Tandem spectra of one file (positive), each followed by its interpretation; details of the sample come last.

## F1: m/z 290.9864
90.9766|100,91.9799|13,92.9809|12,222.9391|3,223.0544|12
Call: Likely inorganic or metal-containing ion. Elutes at 0.6 min.

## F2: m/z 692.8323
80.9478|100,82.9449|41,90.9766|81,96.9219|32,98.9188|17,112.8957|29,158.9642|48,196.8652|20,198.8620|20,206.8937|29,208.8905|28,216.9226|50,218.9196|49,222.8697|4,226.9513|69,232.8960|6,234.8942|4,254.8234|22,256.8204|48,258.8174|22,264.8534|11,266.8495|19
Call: Likely inorganic or metal-containing ion. Elutes at 0.6 min.

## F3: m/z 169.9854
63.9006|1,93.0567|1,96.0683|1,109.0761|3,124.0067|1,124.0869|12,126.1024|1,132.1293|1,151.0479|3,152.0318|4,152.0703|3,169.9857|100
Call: Not annotated. Elutes at 0.6 min.

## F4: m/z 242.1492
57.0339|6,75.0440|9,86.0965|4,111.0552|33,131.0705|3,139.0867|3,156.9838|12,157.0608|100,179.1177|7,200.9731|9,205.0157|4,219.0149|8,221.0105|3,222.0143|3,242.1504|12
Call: Tentatively leuhistin, CC(C)CC(N)C(O)(Cc1c[nH]cn1)C(=O)O (C11H19N3O3, [M+H]+). Elutes at 1.4 min.
Structure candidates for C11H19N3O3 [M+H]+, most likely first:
- leuhistin, CC(C)CC(N)C(O)(Cc1c[nH]cn1)C(=O)O (0.69)
- other (0.31)
Peaks:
- 57.0339 C3H5O+ (C8H15N3O2 lost)
- 75.0440 C3H7O2+ (C8H13N3O lost)
- 111.0552 C5H7N2O+ (C6H13NO2 lost)
- 157.0608 C6H9N2O3+ (C5H11N lost)
- 179.1177 C10H15N2O+ (CH5NO2 lost)
- 242.1504 precursor

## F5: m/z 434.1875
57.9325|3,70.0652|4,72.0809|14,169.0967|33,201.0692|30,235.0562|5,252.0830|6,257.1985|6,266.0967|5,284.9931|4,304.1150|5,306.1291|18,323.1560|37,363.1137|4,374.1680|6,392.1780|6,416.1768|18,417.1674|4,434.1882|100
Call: C17H32N5O4S2+; most likely C17H31N5O4S2 as [M+H]+. No structure assigned. A better scan would help confirm this. Elutes at 1.4 min.
Peaks:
- 70.0652 C4H8N+
- 72.0809 C4H10N+
- 169.0967 C8H13N2O2+
- 235.0562 C8H15N2O2S2+ (C9H17N3O2 lost)
- 252.0830 C8H18N3O2S2+ (C9H14N2O2 lost)
- 266.0967 C14H18O3S+•
- 304.1150 C12H22N3O2S2+ (C5H10N2O2 lost)
- 323.1560 C12H27N4O2S2+ (C5H5NO2 lost)
- 374.1680 C15H28N5O2S2+ (C2H4O2 lost)
- 392.1780 C15H30N5O3S2+ (C2H2O lost)
- 434.1882 precursor

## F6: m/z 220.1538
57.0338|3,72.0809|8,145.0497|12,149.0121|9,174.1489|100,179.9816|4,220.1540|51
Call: C10H22NO4+; most likely C10H21NO4 as [M+H]+. No structure assigned. Class: Carboxylic acids and derivatives. A better scan would help confirm this. Elutes at 2.2 min.
Peaks:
- 72.0809 C4H10N+ (C6H12O4 lost)
- 174.1489 C9H20NO2+ (CH2O2 lost)
- 220.1540 precursor

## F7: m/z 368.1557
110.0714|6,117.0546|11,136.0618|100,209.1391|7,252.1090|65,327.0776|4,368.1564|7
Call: C15H22N5O6+; most likely C15H21N5O6 as [M+H]+. No structure assigned. Elutes at 2.4 min.
Peaks:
- 110.0714 C5H8N3+
- 117.0546 C5H9O3+
- 136.0618 C5H6N5+
- 252.1090 C10H14N5O3+ (C5H8O3 lost)
- 368.1564 precursor

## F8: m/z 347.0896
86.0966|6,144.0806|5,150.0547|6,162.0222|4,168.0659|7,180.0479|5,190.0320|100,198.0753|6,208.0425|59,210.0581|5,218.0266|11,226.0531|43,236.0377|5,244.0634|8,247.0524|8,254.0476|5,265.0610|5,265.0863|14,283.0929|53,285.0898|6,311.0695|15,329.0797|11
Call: Ion formula probably C13H19N2O7S+. Elutes at 2.9 min.
Peaks:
- 86.0966 C5H12N+
- 144.0806 C10H10N+
- 150.0547 C8H8NO2+ (C5H11NO5S lost)
- 162.0222 C5H8NO3S+ (C8H11NO4 lost)
- 168.0659 C8H10NO3+ (C5H9NO4S lost)
- 180.0479 C9H10NOS+ (C4H9NO6 lost)
- 190.0320 C10H8NOS+ (C3H11NO6 lost)
- 198.0753 C9H12NO4+ (C4H7NO3S lost)
- 208.0425 C10H10NO2S+ (C3H9NO5 lost)
- 210.0581 C10H12NO2S+ (C3H7NO5 lost)
- 218.0266 C11H8NO2S+ (C2H11NO5 lost)
- 226.0531 C10H12NO3S+ (C3H7NO4 lost)
- 236.0377 C11H10NO3S+ (C2H9NO4 lost)
- 244.0634 C10H14NO4S+ (C3H5NO3 lost)
- 254.0476 C11H12NO4S+ (C2H7NO3 lost)
- 283.0929 C12H15N2O6+ (CH4OS lost)
- 285.0898 C12H17N2O4S+ (CH2O3 lost)
- 311.0695 C13H15N2O5S+ (2 H2O lost)
- 329.0797 C13H17N2O6S+ (H2O lost)

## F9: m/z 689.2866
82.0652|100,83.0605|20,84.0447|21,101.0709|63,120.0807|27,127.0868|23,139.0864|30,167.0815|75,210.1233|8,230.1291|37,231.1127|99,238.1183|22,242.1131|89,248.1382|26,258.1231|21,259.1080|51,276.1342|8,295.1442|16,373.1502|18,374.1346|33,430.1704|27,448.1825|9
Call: By mass alone: 167.0815 C8H11N2O2+, 139.0864 C7H11N2O+, 127.0868 C6H11N2O+, 120.0807 C8H10N+, 101.0709 C4H9N2O+, 84.0447 C4H6NO+, 83.0605 C4H7N2+, 82.0652 C5H8N+. Possible markers: 120.0807 (phenylalanine immonium), 84.0447 (glutamate or glutamine fragment). Formula candidates: C30H41N8O11+ (score 0.12, explains 100%). Elutes at 3.1 min.

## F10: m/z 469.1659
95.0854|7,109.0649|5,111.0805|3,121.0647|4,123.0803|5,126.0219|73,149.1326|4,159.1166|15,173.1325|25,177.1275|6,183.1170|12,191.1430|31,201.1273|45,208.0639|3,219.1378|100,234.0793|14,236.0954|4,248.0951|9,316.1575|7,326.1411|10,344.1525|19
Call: By mass alone: 173.1325 C13H17+, 159.1166 C12H15+, 95.0854 C7H11+. Formula candidates: C18H33N2O8S2+ (score 0.15, explains 100%). Elutes at 3.2 min.

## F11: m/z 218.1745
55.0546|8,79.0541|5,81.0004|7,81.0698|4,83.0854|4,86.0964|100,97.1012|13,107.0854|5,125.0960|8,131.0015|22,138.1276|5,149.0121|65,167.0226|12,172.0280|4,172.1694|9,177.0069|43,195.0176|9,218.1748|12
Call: C11H24NO3+; most likely C11H23NO3 as [M+H]+. No structure assigned. Much of the strong signal is not assigned to this ion. Elutes at 3.4 min.

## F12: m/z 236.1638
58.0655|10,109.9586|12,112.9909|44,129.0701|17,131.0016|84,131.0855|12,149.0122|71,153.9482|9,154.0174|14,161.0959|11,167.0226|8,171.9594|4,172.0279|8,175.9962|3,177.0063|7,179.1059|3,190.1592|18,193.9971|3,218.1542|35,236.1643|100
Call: Composition C14H22NO2+; not identified further. Much of the strong signal is not assigned to this ion. Elutes at 3.6 min.

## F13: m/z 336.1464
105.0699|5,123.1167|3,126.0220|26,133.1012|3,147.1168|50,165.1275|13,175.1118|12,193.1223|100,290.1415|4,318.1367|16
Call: Ion formula probably C14H26NO6S+. Elutes at 3.7 min.
Peaks:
- 105.0699 C8H9+
- 126.0220 C2H8NO3S+
- 147.1168 C11H15+ (C3H11NO6S lost)
- 165.1275 C11H17O+ (C3H9NO5S lost)
- 175.1118 C12H15O+ (C2H11NO5S lost)
- 193.1223 C12H17O2+ (C2H9NO4S lost)
- 290.1415 C13H24NO4S+ (CH2O2 lost)
- 318.1367 C14H24NO5S+ (H2O lost)

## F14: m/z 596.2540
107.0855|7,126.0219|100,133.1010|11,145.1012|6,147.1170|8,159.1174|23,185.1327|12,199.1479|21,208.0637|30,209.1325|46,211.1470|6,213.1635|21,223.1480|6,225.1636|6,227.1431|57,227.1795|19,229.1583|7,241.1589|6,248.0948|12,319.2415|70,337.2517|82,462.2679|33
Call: Tentatively 3-Sulfocholyltaurine, CC(CCC(=O)NCCS(=O)(=O)O)C1CCC2C3C(O)CC4CC(OS(=O)(=O)O)CCC4(C)C3CC(O)C12C or a related isomer (C26H45NO10S2, [M+H]+). Class: Steroids and steroid derivatives. Elutes at 3.7 min.
Structure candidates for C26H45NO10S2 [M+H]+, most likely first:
- CC(CCC(=O)NCCS(=O)(=O)O)C1CCC2C3C(OS(=O)(=O)O)CC4CC(O)CCC4(C)C3CC(O)C12C (0.10)
- 3-Sulfocholyltaurine, CC(CCC(=O)NCCS(=O)(=O)O)C1CCC2C3C(O)CC4CC(OS(=O)(=O)O)CCC4(C)C3CC(O)C12C (0.07)
- other (0.83)
Peaks:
- 107.0855 C8H11+
- 126.0219 C2H8NO3S+
- 133.1010 C10H13+
- 145.1012 C11H13+
- 147.1170 C11H15+
- 159.1174 C12H15+
- 185.1327 C14H17+
- 199.1479 C15H19+
- 208.0637 C7H14NO4S+
- 209.1325 C16H17+
- 213.1635 C16H21+
- 223.1480 C17H19+
- 225.1636 C17H21+
- 227.1431 C16H19O+
- 227.1795 C17H23+
- 229.1583 C16H21O+
- 241.1589 C17H21O+
- 248.0948 C10H18NO4S+
- 319.2415 C24H31+
- 337.2517 C24H33O+

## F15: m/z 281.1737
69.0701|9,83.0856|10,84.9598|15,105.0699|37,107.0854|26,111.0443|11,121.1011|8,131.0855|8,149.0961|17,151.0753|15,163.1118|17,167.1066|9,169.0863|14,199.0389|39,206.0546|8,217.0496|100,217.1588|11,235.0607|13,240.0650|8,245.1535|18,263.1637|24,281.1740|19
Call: Composition C16H25O4+; not identified further. Elutes at 3.8 min.
Peaks:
- 69.0701 C5H9+
- 83.0856 C6H11+ (C10H14O4 lost)
- 105.0699 C8H9+ (C8H16O4 lost)
- 107.0854 C8H11+ (C8H14O4 lost)
- 111.0443 C6H7O2+ (C10H18O2 lost)
- 121.1011 C9H13+ (C7H12O4 lost)
- 131.0855 C10H11+ (C6H14O4 lost)
- 149.0961 C10H13O+ (C6H12O3 lost)
- 151.0753 C9H11O2+ (C7H14O2 lost)
- 163.1118 C11H15O+ (C5H10O3 lost)
- 167.1066 C10H15O2+ (C6H10O2 lost)
- 169.0863 C9H13O3+ (C7H12O lost)
- 217.1588 C15H21O+ (CH2O2 + H2O lost)
- 245.1535 C16H21O2+ (2 H2O lost)
- 263.1637 C16H23O3+ (H2O lost)
- 281.1740 precursor

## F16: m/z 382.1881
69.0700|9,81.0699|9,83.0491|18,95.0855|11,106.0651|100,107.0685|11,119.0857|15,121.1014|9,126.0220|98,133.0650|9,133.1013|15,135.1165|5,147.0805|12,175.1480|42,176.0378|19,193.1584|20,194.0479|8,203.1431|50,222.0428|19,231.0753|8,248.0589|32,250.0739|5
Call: By mass alone: 133.1013 C10H13+, 121.1014 C9H13+, 119.0857 C9H11+, 106.0651 C7H8N+, 95.0855 C7H11+, 83.0491 C5H7O+, 81.0699 C6H9+, 69.0700 C5H9+. Formula candidates: C16H32NO7S+ (score 0.30, explains 87%). Elutes at 4.1 min.

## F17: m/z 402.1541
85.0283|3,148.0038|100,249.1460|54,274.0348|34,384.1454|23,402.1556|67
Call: Ion formula probably C16H29NNaO7S+. Elutes at 4.2 min.
Peaks:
- 249.1460 C13H22NaO3+ (C3H7NO4S lost)
- 274.0348 C8H13NNaO6S+ (C8H16O lost)
- 384.1454 C16H27NNaO6S+ (H2O lost)
- 402.1556 precursor

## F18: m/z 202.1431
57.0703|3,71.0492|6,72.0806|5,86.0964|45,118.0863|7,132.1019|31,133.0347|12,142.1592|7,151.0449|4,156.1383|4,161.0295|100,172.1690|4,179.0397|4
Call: C10H20NO3+; most likely C10H19NO3 as [M+H]+. No structure assigned. Much of the strong signal is not assigned to this ion. Elutes at 4.3 min.

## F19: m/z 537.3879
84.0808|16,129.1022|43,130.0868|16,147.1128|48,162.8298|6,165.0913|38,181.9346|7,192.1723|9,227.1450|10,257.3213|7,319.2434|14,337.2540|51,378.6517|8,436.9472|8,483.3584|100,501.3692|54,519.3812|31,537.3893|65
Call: Tentatively Lys-CA, CC(CCC(=O)NC(CCCCN)C(=O)O)C1CCC2C3C(O)CC4CC(O)CCC4(C)C3CC(O)C12C (C30H52N2O6, [M+H]+). Class: Steroids and steroid derivatives. Elutes at 4.3 min.
Structure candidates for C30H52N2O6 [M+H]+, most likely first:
- Lys-CA, CC(CCC(=O)NC(CCCCN)C(=O)O)C1CCC2C3C(O)CC4CC(O)CCC4(C)C3CC(O)C12C (0.53)
- other (0.47)
Peaks:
- 84.0808 C5H10N+
- 129.1022 C6H13N2O+
- 130.0868 C6H12NO2+
- 147.1128 C6H15N2O2+
- 165.0913 C10H13O2+
- 483.3584 C30H47N2O3+ (3 H2O lost)
- 501.3692 C30H49N2O4+ (2 H2O lost)
- 537.3893 precursor

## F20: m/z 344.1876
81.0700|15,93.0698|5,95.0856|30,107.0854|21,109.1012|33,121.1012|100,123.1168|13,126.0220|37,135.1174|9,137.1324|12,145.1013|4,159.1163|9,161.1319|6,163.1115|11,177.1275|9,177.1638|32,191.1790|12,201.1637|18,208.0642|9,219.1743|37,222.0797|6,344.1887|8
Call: C17H30NO4S+; most likely C17H29NO4S as [M+H]+. No structure assigned. Elutes at 4.4 min.
Peaks:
- 81.0700 C6H9+
- 93.0698 C7H9+
- 95.0856 C7H11+
- 107.0854 C8H11+
- 109.1012 C8H13+
- 121.1012 C9H13+
- 123.1168 C9H15+
- 126.0220 C2H8NO3S+
- 135.1174 C10H15+
- 137.1324 C10H17+
- 145.1013 C11H13+ (C6H17NO4S lost)
- 159.1163 C12H15+ (C5H15NO4S lost)
- 161.1319 C12H17+ (C5H13NO4S lost)
- 163.1115 C11H15O+ (C6H15NO3S lost)
- 177.1275 C12H17O+ (C5H13NO3S lost)
- 177.1638 C13H21+ (C4H9NO4S lost)
- 191.1790 C14H23+ (C3H7NO4S lost)
- 201.1637 C15H21+ (C2H9NO4S lost)
- 208.0642 C7H14NO4S+ (C10H16 lost)
- 219.1743 C15H23O+ (C2H7NO3S lost)
- 222.0797 C8H16NO4S+ (C9H14 lost)
- 344.1887 precursor

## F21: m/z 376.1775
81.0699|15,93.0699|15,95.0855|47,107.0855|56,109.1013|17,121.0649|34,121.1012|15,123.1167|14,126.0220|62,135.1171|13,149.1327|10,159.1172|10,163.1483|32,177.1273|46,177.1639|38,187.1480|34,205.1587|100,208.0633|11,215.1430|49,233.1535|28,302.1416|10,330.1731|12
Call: Ion formula probably C17H30NO6S+. Elutes at 4.4 min.
Peaks:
- 81.0699 C6H9+
- 93.0699 C7H9+
- 95.0855 C7H11+
- 107.0855 C8H11+
- 109.1013 C8H13+
- 121.0649 C8H9O+
- 121.1012 C9H13+
- 123.1167 C9H15+
- 126.0220 C2H8NO3S+
- 135.1171 C10H15+
- 149.1327 C11H17+
- 159.1172 C12H15+
- 163.1483 C12H19+
- 177.1273 C12H17O+ (C5H13NO5S lost)
- 177.1639 C13H21+ (C4H9NO6S lost)
- 187.1480 C14H19+ (C3H11NO6S lost)
- 205.1587 C14H21O+ (C3H9NO5S lost)
- 208.0633 C7H14NO4S+ (C10H16O2 lost)
- 215.1430 C15H19O+ (C2H11NO5S lost)
- 233.1535 C15H21O2+ (C2H9NO4S lost)
- 302.1416 C14H24NO4S+ (C3H6O2 lost)
- 330.1731 C16H28NO4S+ (CH2O2 lost)

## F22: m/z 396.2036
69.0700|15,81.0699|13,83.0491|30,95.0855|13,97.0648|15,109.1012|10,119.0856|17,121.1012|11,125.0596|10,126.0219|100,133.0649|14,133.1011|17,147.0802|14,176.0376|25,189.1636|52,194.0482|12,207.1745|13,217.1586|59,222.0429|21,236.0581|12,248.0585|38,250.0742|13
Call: By mass alone: 133.1011 C10H13+, 125.0596 C7H9O2+, 121.1012 C9H13+, 119.0856 C9H11+, 109.1012 C8H13+, 97.0648 C6H9O+, 95.0855 C7H11+, 83.0491 C5H7O+, 81.0699 C6H9+, 69.0700 C5H9+. Formula candidates: C17H34NO7S+ (score 0.46, explains 93%). Elutes at 4.5 min.

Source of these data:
Sample origin: Panthera leo
Mass spectrometer: Q Exactive
Extract: 50% methanol
Material: feces
Method: LC-MS/MS, Q Exactive, DDA
Study: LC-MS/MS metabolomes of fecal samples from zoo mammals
Tags: Feces
